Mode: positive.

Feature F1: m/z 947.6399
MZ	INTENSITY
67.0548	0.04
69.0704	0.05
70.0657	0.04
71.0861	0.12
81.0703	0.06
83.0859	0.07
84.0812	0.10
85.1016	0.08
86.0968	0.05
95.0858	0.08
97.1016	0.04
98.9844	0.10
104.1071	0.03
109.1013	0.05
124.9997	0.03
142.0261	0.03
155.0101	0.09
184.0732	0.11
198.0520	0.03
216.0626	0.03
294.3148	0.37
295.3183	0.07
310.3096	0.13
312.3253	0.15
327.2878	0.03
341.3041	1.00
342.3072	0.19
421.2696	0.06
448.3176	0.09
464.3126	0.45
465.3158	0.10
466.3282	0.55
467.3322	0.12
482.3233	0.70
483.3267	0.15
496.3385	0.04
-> Small ions: 95.0858 C7H11+, 86.0968 C5H12N+, 85.1016 C6H13+, 84.0812 C5H10N+, 83.0859 C6H11+, 81.0703 C6H9+, 71.0861 C5H11+, 69.0704 C5H9+. Observed at 185 s.

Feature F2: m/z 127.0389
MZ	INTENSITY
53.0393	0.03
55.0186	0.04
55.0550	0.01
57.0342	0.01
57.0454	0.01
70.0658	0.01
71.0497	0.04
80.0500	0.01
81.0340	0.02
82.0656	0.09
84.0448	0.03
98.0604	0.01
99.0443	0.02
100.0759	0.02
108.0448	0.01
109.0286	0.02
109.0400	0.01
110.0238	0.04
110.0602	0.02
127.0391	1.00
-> Losses from the precursor: H2O to 109.0286, CO to 99.0443, CH2O2 to 81.0340, C2H2O3 to 53.0393. Small ions: 109.0286 C6H5O2+, 99.0443 C5H7O2+, 81.0340 C5H5O+, 71.0497 C4H7O+, 57.0342 C3H5O+, 55.0550 C4H7+, 55.0186 C3H3O+, 53.0393 C4H5+. Observed at 186 s.

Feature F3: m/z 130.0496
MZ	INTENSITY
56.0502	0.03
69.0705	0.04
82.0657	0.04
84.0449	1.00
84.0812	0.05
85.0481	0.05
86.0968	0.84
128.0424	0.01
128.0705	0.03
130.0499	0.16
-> Likely Pyroglutamic acid, O=C1CCC(C(=O)O)N1 or a close isomer (C5H7NO3, [M+H]+). Class: Carboxylic acids and derivatives. Observed at 184 s.
Ranked candidates for C5H7NO3 [M+H]+: 0.39 Pyroglutamic acid, O=C1CCC(C(=O)O)N1; 0.03 4-hydroxy-2,3-dihydro-1H-pyrrole-2-carboxylic acid, O=C(O)C1CC(O)=CN1; 0.58 none of these

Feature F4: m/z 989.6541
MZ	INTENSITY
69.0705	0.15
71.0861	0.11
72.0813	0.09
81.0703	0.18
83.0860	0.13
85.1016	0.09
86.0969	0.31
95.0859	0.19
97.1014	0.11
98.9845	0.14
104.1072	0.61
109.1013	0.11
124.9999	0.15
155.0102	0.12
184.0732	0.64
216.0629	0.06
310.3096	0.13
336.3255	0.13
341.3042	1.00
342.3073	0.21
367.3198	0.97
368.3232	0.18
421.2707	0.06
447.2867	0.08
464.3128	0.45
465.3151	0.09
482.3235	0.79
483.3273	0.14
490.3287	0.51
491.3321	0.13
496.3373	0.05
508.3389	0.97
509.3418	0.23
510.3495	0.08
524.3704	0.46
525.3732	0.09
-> Small ions: 104.1072 C5H14NO+, 97.1014 C7H13+, 95.0859 C7H11+, 86.0969 C5H12N+, 83.0860 C6H11+, 81.0703 C6H9+, 71.0861 C5H11+, 69.0705 C5H9+. Observed at 184 s.

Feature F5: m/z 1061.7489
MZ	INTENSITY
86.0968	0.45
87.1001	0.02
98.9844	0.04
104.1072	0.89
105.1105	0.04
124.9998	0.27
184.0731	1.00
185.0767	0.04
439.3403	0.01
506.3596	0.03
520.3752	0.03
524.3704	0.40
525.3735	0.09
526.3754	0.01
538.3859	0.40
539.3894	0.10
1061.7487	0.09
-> Small ions: 104.1072 C5H14NO+, 86.0968 C5H12N+. Observed at 186 s.

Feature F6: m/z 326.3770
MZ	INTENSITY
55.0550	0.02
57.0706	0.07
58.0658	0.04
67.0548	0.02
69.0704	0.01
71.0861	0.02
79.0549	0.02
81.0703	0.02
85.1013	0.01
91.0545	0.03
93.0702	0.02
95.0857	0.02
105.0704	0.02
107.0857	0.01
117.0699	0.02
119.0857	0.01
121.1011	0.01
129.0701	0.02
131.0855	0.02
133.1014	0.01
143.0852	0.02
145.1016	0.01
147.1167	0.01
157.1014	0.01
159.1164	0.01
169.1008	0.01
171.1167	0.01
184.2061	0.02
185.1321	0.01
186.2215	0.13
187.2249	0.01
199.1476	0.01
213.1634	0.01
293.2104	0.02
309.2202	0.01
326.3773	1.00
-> Fragment formulas: 186.2215 C12H28N+, 58.0658 C3H8N+, 57.0706 C4H9+. Tentative composition C22H48N+. Class: Organonitrogen compounds. Observed at 184 s.

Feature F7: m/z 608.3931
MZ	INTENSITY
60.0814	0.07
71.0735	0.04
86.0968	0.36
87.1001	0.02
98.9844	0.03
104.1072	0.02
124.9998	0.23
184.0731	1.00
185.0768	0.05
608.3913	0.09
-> Main product ions: 184.0731 C5H15NO4P+, 124.9998 C2H6O4P+, 86.0968 C5H12N+, 60.0814 C3H10N+. Tentatively the lipid PC 22:1;O (C30H58NO9P, [M+H]+). Observed at 185 s.

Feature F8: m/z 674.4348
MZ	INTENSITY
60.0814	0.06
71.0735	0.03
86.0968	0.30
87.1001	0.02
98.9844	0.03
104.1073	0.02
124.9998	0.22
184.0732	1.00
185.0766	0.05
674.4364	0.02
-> Tentative composition C35H65NO9P+. Class: Glycerophospholipids. Observed at 185 s.

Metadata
Species: Mus musculus
Instrument: Q Exactive Plus
Preparation in this study: Tissue homogenised in water, extracted with 50% methanol then 3:1 dichloromethane:methanol, pooled; Kinetex C8 UHPLC, Q Exactive Plus, positive mode data-dependent MS/MS.
Method: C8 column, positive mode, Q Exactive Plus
Time: 17 days after infection
Strain: C3H/HeJ
Treatment: infected, benznidazole
Material: liver
Health: acute Chagas disease
Title: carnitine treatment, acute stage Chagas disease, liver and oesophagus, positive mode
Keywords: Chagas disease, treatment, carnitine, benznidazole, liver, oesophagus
